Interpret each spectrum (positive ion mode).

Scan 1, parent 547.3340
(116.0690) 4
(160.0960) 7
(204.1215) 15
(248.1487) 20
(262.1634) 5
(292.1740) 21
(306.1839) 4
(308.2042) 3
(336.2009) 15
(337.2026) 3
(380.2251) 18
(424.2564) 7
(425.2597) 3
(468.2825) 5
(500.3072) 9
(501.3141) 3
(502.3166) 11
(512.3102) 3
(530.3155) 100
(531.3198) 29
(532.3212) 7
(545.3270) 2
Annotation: Best ion formula, uncertain: C24H51O13+. A better scan would help confirm this. tR 2.7 min.

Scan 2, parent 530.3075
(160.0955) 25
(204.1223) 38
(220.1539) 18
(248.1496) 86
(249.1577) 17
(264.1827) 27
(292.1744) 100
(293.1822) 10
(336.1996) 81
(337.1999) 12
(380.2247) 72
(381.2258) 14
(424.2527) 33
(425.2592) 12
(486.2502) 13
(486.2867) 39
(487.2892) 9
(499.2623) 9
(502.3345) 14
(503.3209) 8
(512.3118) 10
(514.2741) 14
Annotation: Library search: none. Candidate ion formulas, none certain: C30H44NO7+, score 0.08. tR 2.7 min.

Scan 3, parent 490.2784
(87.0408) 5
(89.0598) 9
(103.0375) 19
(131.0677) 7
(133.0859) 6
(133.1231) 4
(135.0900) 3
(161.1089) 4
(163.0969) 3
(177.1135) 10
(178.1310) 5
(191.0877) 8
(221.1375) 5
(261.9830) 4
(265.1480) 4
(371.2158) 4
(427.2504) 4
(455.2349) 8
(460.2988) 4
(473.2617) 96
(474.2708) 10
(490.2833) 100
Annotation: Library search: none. No formula scored well. Small ions: 103.0375 C4H7O3+, 89.0598 C4H9O2+. tR 2.7 min.

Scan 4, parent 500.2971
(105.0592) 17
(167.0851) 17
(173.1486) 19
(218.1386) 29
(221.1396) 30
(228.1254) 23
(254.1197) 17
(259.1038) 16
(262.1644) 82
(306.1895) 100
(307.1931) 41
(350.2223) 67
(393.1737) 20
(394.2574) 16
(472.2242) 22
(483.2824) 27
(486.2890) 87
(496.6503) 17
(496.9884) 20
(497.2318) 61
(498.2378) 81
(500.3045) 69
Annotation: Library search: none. Candidate ion formulas, none certain: C22H47NO9P+, score 0.09. tR 2.7 min.

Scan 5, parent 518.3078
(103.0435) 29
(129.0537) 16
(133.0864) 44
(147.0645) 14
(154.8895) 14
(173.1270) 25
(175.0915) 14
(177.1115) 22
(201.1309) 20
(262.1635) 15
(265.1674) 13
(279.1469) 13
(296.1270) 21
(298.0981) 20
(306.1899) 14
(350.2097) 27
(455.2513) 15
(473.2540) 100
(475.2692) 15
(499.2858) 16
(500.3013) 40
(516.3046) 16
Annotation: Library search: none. No formula scored well. Losses from the precursor: H2O to 500.3013, C2H7N to 473.2540. tR 2.7 min.

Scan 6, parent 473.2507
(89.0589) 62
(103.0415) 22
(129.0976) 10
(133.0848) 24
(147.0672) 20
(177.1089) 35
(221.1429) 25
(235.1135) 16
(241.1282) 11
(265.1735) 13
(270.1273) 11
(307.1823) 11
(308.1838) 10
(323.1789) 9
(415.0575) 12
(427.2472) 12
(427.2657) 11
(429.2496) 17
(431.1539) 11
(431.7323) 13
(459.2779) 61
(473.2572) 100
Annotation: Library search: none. No formula scored well. Losses from the precursor: CH2O2 to 427.2472. Small ions: 89.0589 C4H9O2+. Often a marker: 89.0589 (polyethylene glycol unit); isomers are possible. tR 2.7 min.

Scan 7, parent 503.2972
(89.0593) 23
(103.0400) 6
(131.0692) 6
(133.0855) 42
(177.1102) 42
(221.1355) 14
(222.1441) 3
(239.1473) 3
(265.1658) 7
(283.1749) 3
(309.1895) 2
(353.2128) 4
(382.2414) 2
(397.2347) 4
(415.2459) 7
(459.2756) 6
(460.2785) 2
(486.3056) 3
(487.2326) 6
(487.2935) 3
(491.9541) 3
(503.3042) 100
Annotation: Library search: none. Candidate ion formulas, none certain: C29H43O7+, score 0.16. Small ions: 89.0593 C4H9O2+. Often a marker: 89.0593 (polyethylene glycol unit); isomers are possible. tR 2.8 min.

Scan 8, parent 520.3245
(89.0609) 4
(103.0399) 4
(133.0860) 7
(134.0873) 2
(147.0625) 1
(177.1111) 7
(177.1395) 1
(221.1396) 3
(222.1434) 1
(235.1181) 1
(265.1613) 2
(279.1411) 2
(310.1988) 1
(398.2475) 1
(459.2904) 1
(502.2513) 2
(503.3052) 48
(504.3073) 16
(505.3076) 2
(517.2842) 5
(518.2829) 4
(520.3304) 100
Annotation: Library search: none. Candidate ion formulas, none certain: C29H46NO7+, score 0.23. Small ions: 89.0609 C4H9O2+. tR 2.8 min.

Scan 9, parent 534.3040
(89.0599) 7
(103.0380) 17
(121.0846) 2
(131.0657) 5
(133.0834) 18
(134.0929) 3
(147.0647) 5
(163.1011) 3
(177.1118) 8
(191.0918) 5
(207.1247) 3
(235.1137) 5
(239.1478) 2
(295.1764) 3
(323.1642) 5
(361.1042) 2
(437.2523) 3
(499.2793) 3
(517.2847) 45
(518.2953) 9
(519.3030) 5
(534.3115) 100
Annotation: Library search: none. No formula scored well. Small ions: 103.0380 C4H7O3+, 89.0599 C4H9O2+. Often a marker: 89.0599 (polyethylene glycol unit); isomers are possible. tR 2.8 min.

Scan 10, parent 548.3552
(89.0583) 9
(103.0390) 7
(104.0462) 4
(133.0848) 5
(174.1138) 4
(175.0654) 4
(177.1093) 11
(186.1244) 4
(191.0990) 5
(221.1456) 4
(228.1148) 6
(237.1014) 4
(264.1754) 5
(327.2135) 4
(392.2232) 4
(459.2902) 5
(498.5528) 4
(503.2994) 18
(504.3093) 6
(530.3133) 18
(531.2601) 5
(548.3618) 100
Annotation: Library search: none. No formula scored well. Losses from the precursor: C2H7N to 503.2994. Small ions: 89.0583 C4H9O2+. Often a marker: 89.0583 (polyethylene glycol unit); isomers are possible. tR 2.8 min.

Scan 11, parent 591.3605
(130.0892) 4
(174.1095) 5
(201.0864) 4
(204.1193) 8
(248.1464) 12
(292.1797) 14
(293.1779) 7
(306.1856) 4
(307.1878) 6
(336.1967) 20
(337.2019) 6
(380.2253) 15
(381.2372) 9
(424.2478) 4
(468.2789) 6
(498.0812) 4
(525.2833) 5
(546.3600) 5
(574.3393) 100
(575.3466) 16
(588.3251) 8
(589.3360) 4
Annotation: Best ion formula, uncertain: C26H55O14+. A better scan would help confirm this. tR 2.8 min.

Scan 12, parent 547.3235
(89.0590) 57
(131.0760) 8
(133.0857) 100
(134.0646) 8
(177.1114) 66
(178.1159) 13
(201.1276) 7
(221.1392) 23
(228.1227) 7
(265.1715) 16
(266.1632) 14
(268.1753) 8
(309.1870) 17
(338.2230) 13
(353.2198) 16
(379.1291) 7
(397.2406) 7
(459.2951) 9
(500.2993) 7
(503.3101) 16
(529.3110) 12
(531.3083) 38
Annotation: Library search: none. Candidate ion formulas, none certain: C26H47N2O10+, score 0.31. Losses from the precursor: H2O to 529.3110. Small ions: 89.0590 C4H9O2+. Often a marker: 89.0590 (polyethylene glycol unit); isomers are possible. tR 2.9 min.

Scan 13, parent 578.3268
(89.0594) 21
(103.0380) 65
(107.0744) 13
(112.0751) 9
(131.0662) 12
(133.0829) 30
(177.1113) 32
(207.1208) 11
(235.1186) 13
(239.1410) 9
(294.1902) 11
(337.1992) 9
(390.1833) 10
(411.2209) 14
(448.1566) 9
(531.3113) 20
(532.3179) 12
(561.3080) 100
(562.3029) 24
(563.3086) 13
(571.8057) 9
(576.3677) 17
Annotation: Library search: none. No formula scored well. Losses from the precursor: CH2O2 to 532.3179. Small ions: 103.0380 C4H7O3+, 89.0594 C4H9O2+. Often a marker: 89.0594 (polyethylene glycol unit); isomers are possible. tR 2.9 min.

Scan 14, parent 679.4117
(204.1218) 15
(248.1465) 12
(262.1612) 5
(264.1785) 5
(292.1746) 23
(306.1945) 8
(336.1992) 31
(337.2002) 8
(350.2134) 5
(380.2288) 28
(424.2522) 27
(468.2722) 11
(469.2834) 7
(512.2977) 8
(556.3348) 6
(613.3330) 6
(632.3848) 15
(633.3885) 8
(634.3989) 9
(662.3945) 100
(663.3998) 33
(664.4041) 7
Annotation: Best ion formula, uncertain: C30H63O16+. A better scan would help confirm this. tR 3.0 min.

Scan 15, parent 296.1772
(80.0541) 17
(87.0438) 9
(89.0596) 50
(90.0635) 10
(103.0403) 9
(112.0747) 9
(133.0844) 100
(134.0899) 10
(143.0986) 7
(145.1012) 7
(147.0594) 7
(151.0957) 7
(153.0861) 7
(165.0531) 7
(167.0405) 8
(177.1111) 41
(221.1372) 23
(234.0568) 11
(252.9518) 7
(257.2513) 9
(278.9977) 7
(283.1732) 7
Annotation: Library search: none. No formula scored well. Small ions: 89.0596 C4H9O2+, 87.0438 C4H7O2+. Often a marker: 89.0596 (polyethylene glycol unit); isomers are possible. tR 3.0 min.

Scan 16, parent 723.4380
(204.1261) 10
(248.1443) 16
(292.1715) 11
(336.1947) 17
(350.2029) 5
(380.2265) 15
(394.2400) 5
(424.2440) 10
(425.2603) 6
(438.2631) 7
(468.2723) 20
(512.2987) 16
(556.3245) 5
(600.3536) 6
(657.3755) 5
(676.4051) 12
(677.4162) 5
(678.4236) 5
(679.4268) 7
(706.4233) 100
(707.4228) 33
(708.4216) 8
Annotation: Best ion formula, uncertain: C32H67O17+. A better scan would help confirm this. Much of the strong signal is not assigned to this ion. tR 3.0 min.

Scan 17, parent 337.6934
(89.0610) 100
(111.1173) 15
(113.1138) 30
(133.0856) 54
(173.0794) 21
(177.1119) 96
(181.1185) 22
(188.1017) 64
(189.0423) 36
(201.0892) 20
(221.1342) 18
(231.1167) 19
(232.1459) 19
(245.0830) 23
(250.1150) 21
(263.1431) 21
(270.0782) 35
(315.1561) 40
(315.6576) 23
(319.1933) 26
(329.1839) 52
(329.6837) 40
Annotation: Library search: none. No formula scored well. Small ions: 111.1173 C8H15+, 89.0610 C4H9O2+. Often a marker: 89.0610 (polyethylene glycol unit); isomers are possible. tR 3.0 min.

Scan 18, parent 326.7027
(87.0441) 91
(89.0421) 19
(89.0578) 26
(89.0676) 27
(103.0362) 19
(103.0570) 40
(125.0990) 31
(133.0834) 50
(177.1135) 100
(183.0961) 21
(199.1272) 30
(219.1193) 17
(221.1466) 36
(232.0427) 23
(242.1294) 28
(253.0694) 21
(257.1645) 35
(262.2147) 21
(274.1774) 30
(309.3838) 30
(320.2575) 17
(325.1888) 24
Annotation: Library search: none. No formula scored well. Small ions: 89.0578 C4H9O2+, 87.0441 C4H7O2+. Often a marker: 89.0578 (polyethylene glycol unit); isomers are possible. tR 3.0 min.

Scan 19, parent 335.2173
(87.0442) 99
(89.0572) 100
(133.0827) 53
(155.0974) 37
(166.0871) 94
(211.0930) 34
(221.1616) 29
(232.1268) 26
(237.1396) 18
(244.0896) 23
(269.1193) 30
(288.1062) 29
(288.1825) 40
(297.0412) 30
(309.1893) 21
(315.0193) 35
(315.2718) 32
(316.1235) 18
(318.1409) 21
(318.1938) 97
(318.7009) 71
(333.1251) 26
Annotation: Best ion formula, uncertain: C20H31O4+. A better scan would help confirm this. Much of the strong signal is not assigned to this ion. tR 3.0 min.

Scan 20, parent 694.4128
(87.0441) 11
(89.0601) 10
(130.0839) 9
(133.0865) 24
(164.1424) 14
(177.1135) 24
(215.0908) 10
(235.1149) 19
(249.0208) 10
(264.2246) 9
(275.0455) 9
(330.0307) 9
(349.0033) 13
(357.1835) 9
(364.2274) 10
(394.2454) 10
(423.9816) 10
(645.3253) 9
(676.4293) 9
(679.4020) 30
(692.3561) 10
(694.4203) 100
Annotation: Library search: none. No formula scored well. Small ions: 89.0601 C4H9O2+, 87.0441 C4H7O2+. Often a marker: 89.0601 (polyethylene glycol unit); isomers are possible. tR 3.1 min.

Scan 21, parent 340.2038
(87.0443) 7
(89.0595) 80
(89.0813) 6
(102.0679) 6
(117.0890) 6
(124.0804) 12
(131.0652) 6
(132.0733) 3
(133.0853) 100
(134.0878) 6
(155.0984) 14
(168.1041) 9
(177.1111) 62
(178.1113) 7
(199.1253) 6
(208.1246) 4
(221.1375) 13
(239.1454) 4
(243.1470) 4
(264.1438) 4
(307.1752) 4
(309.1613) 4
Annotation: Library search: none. No formula scored well. Small ions: 89.0595 C4H9O2+, 87.0443 C4H7O2+. Often a marker: 89.0595 (polyethylene glycol unit); isomers are possible. tR 3.1 min.

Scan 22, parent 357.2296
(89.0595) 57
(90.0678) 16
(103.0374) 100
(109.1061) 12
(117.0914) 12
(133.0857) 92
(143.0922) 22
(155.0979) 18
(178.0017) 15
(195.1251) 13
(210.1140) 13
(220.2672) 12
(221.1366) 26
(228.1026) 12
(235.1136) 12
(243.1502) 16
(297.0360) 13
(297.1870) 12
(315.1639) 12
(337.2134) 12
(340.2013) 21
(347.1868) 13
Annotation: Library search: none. No formula scored well. Losses from the precursor: NH3 to 340.2013. Small ions: 103.0374 C4H7O3+, 89.0595 C4H9O2+. Often a marker: 89.0595 (polyethylene glycol unit); isomers are possible. tR 3.1 min.

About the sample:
Organism or sample type: Homo sapiens
Instrument: maXis
Preparation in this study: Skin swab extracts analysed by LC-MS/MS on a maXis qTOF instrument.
Sample metadata: material: skin swab extract
Title: skin swabs
